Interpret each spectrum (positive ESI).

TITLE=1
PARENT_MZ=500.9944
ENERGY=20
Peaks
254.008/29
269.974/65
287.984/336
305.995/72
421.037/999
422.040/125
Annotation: Neutral losses: SO3 to 421.037. Ranked ion formulas (unconfirmed): C13H15N2O15P2+ 0.12. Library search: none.

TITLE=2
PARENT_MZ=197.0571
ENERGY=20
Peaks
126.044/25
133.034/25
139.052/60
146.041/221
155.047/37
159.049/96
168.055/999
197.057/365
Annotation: Ranked ion formulas (unconfirmed): C6H14O5P+ 0.11. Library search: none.

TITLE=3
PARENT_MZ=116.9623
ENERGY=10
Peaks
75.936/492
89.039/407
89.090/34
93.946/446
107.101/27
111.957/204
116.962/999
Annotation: Likely inorganic or metal-containing ion.

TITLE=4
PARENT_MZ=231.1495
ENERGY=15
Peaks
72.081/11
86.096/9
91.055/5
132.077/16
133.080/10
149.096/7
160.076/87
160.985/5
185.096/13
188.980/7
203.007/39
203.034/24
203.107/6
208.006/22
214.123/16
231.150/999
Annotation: Neutral losses: NH3 to 214.123. By mass alone: 149.096 C10H13O+, 91.055 C7H7+, 86.096 C5H12N+, 72.081 C4H10N+. No confident formula. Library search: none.

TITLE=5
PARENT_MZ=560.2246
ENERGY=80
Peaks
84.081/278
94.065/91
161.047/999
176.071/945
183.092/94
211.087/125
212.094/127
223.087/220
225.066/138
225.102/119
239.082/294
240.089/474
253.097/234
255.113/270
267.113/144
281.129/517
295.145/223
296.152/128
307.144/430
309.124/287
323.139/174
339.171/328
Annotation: By mass alone: 94.065 C6H8N+, 84.081 C5H10N+. Ranked ion formulas (unconfirmed): C27H34N3O10+ 0.36. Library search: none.

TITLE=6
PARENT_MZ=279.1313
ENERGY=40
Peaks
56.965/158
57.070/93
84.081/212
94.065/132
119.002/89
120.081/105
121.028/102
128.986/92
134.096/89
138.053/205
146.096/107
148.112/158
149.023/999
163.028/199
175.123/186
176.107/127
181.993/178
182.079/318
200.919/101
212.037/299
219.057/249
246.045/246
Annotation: By mass alone: 148.112 C10H14N+, 134.096 C9H12N+, 120.081 C8H10N+, 94.065 C6H8N+, 84.081 C5H10N+, 57.070 C4H9+. No confident formula. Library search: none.

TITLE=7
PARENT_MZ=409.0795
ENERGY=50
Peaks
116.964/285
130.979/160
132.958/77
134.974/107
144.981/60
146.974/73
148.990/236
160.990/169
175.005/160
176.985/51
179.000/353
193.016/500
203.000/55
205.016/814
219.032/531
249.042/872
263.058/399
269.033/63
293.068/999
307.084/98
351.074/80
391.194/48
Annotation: Reads as iron adduct ion (FeC14H25O10+).

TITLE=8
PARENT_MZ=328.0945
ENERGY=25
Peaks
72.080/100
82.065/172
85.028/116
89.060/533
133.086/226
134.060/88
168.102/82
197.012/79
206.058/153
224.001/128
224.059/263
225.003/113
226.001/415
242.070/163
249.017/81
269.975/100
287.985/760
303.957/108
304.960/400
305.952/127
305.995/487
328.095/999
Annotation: Tentative composition C16H19KNO4+. Another ion of the same compound would help confirm this.

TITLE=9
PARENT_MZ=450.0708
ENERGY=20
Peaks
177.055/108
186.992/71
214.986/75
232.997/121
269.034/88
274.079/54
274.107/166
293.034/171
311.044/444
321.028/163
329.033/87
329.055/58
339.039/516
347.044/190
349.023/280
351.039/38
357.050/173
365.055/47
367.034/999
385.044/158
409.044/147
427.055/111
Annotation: Neutral losses: C5H7NO3 to 321.028. Ranked ion formulas (unconfirmed): C16H20NO12S+ 0.32. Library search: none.

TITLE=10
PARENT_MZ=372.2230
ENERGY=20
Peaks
87.044/152 <C4H7O2+>
89.060/560 <C4H9O2+>
103.039/999 <C4H7O3+>
131.070/132 <C6H11O3+>
133.086/779 <C6H13O3+>
134.060/75
147.065/214 <C6H11O4+>
163.096/67 <C7H15O4+>
175.096/127 <C8H15O4+ (loss of C7H19NO5)>
177.112/221 <C8H17O4+ (loss of C7H17NO5)>
191.091/101 <C8H15O5+ (loss of C7H19NO4)>
195.113/88
196.121/130
207.123/179 <C9H19O5+ (loss of C6H15NO4)>
209.138/60 <C9H21O5+ (loss of C6H13NO4)>
221.138/62 <C10H21O5+ (loss of C5H13NO4)>
235.117/182
239.149/50 <C10H23O6+ (loss of C5H11NO3)>
295.175/195 <C13H27O7+ (loss of C2H7NO2)>
323.170/95 <C14H27O8+ (loss of CH7NO)>
341.181/829 <C14H29O9+ (loss of CH5N)>
372.222/145 <precursor>
Annotation: Likely formula C15H30O9 ([M+NH4]+, ion C15H34NO9+).
Candidates for C15H30O9 [M+NH4]+, with the chance of each: O=C(O)CCOCCOCCOCCOCCOCCOCCO: 0.14; COC(=O)COCCOCCOCCOCCOCCOCCO: 0.08; O=COCCOCCOCCOCCOCCOCCOCCO (in silico): 0.05; something else: 0.73

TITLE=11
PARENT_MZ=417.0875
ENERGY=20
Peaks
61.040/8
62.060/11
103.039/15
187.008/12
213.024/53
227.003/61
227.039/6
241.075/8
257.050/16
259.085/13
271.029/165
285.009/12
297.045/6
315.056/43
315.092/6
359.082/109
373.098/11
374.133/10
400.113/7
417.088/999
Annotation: Neutral losses: C6H10O4 to 271.029. By mass alone: 103.039 C4H7O3+, 62.060 C2H8NO+. No confident formula. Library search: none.

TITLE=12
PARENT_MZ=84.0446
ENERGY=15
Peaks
56.050/177 <C3H6N+ (loss of CO)>
60.958/8
84.045/999 <precursor>
Annotation: Tentative composition C4H6NO+. May be an in-source fragment.

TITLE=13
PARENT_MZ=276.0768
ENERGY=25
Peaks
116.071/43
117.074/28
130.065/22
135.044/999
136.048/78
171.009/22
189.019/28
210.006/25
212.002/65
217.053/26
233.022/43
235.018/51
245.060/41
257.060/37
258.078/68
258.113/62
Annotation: Ranked ion formulas (unconfirmed): C16H10N3O2+ 0.11. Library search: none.

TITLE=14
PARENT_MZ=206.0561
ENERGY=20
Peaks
116.053/53
119.973/39
120.045/999 <C7H6NO+ (loss of C2H2N2O2)>
120.970/58
132.045/27
138.981/86
177.967/35
206.056/955 <precursor>
Annotation: Tentative composition C9H8N3O3+.
Candidates for C9H7N3O3 [M+H]+, with the chance of each: 5-(4-aminophenyl)-1,2,4-oxadiazole-3-carboxylic acid, Nc1ccc(-c2nc(C(=O)O)no2)cc1: 0.12; something else: 0.88

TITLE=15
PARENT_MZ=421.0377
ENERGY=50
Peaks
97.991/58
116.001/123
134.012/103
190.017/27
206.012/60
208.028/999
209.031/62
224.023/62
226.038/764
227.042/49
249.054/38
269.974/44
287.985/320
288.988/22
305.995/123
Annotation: Ranked ion formulas (unconfirmed): C17H14ClN4O5S+ 0.10. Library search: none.

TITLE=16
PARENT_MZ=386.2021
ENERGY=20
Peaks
59.049/29
87.044/80 <C4H7O2+>
89.060/30
103.039/999 <C4H7O3+>
103.075/110 <C5H11O2+>
119.070/39
131.070/25
133.086/58 <C6H13O3+>
147.065/321 <C6H11O4+>
147.102/23
163.096/69 <C7H15O4+ (*CCOCCOCC(=O)OC)>
191.091/216 <C8H15O5+ (loss of C7H17NO5)>
207.123/117 <C9H19O5+ (*CCOCCOCCOCC(=O)OC)>
210.112/32
235.118/298 <C10H19O6+ (loss of C5H13NO4)>
251.149/73 <C11H23O6+ (*CCOCCOCCOCCOCC(=O)OC)>
253.128/37
279.144/602 <C12H23O7+ (loss of C3H9NO3)>
297.154/25
309.155/372 <C13H25O8+ (loss of C2H7NO2)>
355.160/264 <C14H27O10+ (loss of CH5N)>
386.202/267 <precursor>
Annotation: Likely COC(=O)COCCOCCOCCOCCOCCOCC(=O)O (C15H28O10, [M+NH4]+). Class: Carboxylic acids and derivatives.
Candidates for C15H28O10 [M+NH4]+, with the chance of each: COC(=O)COCCOCCOCCOCCOCCOCC(=O)O: 0.70; something else: 0.30

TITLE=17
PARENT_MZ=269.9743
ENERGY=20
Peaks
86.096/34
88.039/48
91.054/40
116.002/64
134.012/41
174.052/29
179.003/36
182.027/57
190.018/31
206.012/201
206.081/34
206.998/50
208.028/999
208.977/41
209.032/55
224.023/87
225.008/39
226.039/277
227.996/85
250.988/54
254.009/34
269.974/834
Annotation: Likely metal adduct ion.

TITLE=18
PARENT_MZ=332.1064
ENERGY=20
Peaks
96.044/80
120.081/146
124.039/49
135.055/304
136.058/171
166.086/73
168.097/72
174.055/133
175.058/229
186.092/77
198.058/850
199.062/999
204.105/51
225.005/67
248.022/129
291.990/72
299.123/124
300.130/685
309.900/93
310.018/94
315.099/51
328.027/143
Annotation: By mass alone: 120.081 C8H10N+, 96.044 C5H6NO+. No confident formula. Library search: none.

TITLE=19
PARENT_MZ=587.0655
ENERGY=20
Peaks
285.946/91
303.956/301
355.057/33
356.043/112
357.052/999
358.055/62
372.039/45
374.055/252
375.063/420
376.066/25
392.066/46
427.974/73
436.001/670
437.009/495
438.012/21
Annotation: Ranked ion formulas (unconfirmed): C16H26N2NaO16P2+ 0.12. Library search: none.

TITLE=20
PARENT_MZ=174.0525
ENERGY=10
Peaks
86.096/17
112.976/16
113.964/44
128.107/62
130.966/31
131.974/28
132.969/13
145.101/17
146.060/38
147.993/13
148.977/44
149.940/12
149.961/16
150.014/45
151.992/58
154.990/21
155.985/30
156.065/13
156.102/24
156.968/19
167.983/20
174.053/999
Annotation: No confident formula. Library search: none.

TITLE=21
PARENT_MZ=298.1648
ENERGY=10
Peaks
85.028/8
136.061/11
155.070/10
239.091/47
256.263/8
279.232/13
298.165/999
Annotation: Neutral losses: C3H9N to 239.091. By mass alone: 85.028 C4H5O2+. Ranked ion formulas (unconfirmed): C15H24NO5+ 0.24. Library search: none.

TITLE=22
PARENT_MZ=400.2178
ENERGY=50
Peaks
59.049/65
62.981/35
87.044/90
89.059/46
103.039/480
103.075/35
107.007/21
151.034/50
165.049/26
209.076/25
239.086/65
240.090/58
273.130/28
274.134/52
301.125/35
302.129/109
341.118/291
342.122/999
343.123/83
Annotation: Tentative composition C16H34NO10+. This scan alone may not settle the call. Some main peaks are unassigned, so the spectrum may be mixed.

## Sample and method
Study organism: Homo sapiens
Project: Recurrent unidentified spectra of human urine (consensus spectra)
